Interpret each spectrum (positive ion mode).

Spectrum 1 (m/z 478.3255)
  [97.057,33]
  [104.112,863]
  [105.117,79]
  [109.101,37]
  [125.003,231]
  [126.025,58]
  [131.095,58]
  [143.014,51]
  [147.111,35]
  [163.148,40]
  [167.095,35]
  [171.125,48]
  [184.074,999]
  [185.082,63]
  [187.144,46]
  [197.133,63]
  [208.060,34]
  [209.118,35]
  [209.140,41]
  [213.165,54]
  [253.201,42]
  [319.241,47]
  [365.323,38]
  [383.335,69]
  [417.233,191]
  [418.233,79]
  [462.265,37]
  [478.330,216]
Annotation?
Ion formula C24H49NO6P+; adduct and structure open. Class: Glycerophospholipids. A better scan would help confirm this. Retention time: 5.5 min.
Peak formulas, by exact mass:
- 197.133 = C15H17+
- 213.165 = C16H21+
- 319.241 = C17H36O3P+
- 478.330 = C24H49NO6P+ (precursor)

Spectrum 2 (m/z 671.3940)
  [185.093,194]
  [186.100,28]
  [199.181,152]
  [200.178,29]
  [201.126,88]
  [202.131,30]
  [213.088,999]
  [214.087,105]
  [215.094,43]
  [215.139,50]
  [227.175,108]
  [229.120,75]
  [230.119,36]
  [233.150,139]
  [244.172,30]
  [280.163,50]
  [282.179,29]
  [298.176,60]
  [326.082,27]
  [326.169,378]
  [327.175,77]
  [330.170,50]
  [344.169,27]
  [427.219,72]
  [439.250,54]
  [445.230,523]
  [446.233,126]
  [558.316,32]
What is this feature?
Likely formula C31H54N6O10 ([M+H]+, ion C31H55N6O10+). Class: Polypeptides. Retention time: 3.5 min.
Peak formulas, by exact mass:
- 185.093 = C8H13N2O3+
- 199.181 = C11H23N2O+
- 214.087 = C13H12NO2+
- 215.139 = C10H19N2O3+
- 227.175 = C12H23N2O2+
- 298.176 = C14H24N3O4+

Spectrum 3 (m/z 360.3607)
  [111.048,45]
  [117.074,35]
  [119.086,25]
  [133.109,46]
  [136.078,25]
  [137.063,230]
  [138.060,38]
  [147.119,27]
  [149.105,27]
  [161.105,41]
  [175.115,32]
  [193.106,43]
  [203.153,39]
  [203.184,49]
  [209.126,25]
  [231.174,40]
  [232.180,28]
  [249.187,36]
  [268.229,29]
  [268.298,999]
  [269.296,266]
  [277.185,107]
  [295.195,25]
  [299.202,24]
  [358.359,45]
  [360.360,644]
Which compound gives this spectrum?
[M]+ of C25H46N; a weak lead is Cetalkonium, CCCCCCCCCCCCCCCC[N+](C)(C)Cc1ccccc1 or something close to it. Retention time: 6.5 min.
Structure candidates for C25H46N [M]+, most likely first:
- 58% Cetalkonium, CCCCCCCCCCCCCCCC[N+](C)(C)Cc1ccccc1
- 42% other
Peak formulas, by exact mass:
- 268.298 = C18H38N+ (loss of C7H8)
- 360.360 = C25H46N+ (precursor)

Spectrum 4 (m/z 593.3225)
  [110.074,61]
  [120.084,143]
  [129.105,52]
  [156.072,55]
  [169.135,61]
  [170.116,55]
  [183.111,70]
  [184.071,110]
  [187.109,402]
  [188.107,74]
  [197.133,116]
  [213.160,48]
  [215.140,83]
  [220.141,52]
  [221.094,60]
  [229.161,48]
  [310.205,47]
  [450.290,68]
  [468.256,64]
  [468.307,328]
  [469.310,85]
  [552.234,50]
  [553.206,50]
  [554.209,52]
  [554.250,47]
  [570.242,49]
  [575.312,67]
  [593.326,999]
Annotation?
Precursor loses H2O to 575.312. Ranked ion formulas (unconfirmed): C31H49N2O7S+ (92% of fragment height). Retention time: 3.8 min.

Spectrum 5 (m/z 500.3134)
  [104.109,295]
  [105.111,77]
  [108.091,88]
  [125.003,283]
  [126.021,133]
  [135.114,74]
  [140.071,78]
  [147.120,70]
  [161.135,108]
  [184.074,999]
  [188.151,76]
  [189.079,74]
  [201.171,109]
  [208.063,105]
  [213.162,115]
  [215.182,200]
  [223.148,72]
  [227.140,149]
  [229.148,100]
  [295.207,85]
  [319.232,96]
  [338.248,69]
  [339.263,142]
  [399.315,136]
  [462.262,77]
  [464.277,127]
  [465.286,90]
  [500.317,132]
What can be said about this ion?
A weak lead: LPC 18:3, C26H48NO7P, [M+H-H2O]+. Retention time: 5.3 min.
Peak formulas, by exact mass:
- 104.109 = C5H14NO+
- 140.071 = C7H10NO2+
- 213.162 = C16H21+
- 227.140 = C9H24O4P+
- 339.263 = C17H40O4P+
- 500.317 = C26H47NO6P+ (precursor)

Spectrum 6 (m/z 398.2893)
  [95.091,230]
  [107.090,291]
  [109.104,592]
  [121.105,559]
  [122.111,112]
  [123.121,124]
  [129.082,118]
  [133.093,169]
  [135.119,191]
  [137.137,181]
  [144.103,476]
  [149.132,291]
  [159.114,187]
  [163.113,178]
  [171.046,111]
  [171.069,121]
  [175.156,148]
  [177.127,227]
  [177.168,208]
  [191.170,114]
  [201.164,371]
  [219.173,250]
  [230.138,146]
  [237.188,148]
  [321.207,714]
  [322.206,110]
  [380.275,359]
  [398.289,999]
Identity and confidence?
Ion formula probably C22H40NO5+. Retention time: 4.2 min.

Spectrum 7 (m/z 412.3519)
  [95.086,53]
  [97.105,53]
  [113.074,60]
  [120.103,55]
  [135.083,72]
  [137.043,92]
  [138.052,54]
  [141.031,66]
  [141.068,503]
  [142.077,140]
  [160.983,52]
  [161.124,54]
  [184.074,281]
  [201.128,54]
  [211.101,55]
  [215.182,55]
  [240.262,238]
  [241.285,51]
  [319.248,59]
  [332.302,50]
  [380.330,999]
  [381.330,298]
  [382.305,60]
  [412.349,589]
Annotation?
Small ions: 120.103 C5H14NO2+, 95.086 C7H11+. Ranked ion formulas (unconfirmed): C23H46N3O3+ (61% of fragment height). Retention time: 6.2 min.

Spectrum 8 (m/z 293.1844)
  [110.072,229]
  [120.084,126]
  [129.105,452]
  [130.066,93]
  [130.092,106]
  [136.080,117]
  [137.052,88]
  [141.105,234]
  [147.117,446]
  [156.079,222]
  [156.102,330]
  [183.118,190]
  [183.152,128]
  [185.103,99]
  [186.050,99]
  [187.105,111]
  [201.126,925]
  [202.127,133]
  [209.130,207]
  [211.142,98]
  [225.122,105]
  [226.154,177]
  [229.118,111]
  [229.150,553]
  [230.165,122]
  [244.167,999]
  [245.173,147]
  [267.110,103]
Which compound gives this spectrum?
Ion formula probably C16H25N2O3+. A better scan would help confirm this. Much of the strong signal is not assigned to this ion. Retention time: 3.4 min.

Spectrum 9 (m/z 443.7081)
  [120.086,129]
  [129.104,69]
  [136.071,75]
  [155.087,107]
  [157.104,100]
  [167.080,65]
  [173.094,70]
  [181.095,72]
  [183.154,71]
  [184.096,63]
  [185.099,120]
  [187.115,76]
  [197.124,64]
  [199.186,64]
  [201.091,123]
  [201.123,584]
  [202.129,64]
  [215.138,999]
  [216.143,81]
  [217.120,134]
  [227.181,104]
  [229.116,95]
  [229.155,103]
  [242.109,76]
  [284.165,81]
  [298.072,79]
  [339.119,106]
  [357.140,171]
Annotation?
Small ions: 129.104 C6H13N2O+. Retention time: 2.9 min.

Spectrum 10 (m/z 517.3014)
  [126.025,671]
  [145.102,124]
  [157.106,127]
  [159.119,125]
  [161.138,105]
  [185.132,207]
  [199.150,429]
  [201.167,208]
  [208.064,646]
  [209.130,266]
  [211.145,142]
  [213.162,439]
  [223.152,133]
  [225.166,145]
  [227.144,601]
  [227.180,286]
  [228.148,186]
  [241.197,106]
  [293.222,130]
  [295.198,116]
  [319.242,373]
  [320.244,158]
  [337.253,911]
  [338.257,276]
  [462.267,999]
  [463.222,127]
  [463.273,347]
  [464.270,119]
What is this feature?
[M+H]+ of C26H45NO7S; probably Taurocholic acid, CC(CCC(=O)NCCS(=O)(=O)O)C1CCC2C3C(O)CC4CC(O)CCC4(C)C3CC(O)C12C or a near isomer. Class: Steroids and steroid derivatives. What was isolated is the M+1 isotope of that ion. Retention time: 5.2 min.

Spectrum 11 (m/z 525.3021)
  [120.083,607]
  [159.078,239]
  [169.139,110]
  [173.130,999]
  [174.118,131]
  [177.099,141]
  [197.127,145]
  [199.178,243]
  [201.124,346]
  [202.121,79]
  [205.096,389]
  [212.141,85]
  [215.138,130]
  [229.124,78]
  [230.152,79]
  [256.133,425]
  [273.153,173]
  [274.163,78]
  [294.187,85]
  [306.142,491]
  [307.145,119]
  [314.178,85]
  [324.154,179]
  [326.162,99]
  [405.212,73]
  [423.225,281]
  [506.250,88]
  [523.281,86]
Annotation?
Unassigned. Retention time: 3.1 min.

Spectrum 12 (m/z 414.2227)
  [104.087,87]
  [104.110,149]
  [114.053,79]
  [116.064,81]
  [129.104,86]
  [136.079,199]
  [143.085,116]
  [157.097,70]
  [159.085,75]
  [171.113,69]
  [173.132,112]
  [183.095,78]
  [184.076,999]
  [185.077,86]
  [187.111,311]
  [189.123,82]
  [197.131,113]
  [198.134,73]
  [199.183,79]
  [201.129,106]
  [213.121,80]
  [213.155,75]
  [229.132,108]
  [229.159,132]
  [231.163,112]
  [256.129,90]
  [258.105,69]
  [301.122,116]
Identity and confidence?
A weak lead: LPC 9:0;O, C17H36NO8P, [M+H]+. A better scan would help confirm this. Retention time: 3.0 min.
Peak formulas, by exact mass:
- 143.085 = C11H11+
- 173.132 = C13H17+
- 184.076 = C12H10NO+
- 187.111 = C13H15O+
- 201.129 = C14H17O+
- 229.159 = C16H21O+
- 256.129 = C9H23NO5P+
- 301.122 = C14H22O5P+

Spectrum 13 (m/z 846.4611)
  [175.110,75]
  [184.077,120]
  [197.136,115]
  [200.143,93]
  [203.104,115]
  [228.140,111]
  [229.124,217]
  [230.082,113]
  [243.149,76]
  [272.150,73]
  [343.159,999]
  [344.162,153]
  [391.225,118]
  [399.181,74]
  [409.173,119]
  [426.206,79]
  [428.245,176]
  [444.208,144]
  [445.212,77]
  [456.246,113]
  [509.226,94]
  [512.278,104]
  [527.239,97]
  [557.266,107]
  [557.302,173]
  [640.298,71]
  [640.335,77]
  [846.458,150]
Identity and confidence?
Ion formula probably C46H64N5O10+. This ion alone may not settle the call. Retention time: 3.5 min.
Peak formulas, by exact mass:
- 184.077 = C12H10NO+
- 200.143 = C14H18N+
- 203.104 = C8H15N2O4+
- 228.140 = C15H18NO+
- 229.124 = C15H17O2+
- 230.082 = C13H12NO3+
- 243.149 = C15H19N2O+
- 846.458 = C46H64N5O10+ (precursor)

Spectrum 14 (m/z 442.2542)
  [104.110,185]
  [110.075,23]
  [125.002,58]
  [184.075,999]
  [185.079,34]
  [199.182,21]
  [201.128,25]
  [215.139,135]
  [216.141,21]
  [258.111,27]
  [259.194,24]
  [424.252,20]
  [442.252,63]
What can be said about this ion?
A weak lead: LPC 11:0;O, C19H40NO8P, [M+H]+. Retention time: 3.6 min.

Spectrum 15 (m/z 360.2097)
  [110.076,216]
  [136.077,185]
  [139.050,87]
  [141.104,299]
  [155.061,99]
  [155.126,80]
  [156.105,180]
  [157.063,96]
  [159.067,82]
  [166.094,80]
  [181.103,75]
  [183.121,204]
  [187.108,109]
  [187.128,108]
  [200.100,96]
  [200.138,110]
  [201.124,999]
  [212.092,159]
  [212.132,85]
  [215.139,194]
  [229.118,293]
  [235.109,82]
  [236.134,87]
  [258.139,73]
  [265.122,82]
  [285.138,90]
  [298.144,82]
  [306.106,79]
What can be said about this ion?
Ion formula probably C16H30N3O6+. A better scan would help confirm this. Retention time: 3.3 min.
Structure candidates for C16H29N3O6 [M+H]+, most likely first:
- 4% Val-Glu-Ile, CCC(C)C(NC(=O)C(CCC(=O)O)NC(=O)C(N)C(C)C)C(=O)O
- 4% Val-Glu-Leu, CC(C)CC(NC(=O)C(CCC(=O)O)NC(=O)C(N)C(C)C)C(=O)O
- 3% Asp-Ile-Ile, CCC(C)C(NC(=O)C(NC(=O)C(N)CC(=O)O)C(C)CC)C(=O)O
- 89% other
Peak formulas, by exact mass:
- 136.077 = C8H10NO+
- 139.050 = C6H7N2O2+
- 141.104 = C7H13N2O+
- 155.061 = C10H7N2+
- 157.063 = C6H9N2O3+
- 159.067 = C7H11O4+
- 181.103 = C14H13+
- 187.108 = C8H15N2O3+
- 200.138 = C9H18N3O2+
- 201.124 = C9H17N2O3+
- 212.092 = C10H14NO4+
- 215.139 = C10H19N2O3+
- 229.118 = C10H17N2O4+

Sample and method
Source given for the study: animalia
Acquired on: maXis
Preparation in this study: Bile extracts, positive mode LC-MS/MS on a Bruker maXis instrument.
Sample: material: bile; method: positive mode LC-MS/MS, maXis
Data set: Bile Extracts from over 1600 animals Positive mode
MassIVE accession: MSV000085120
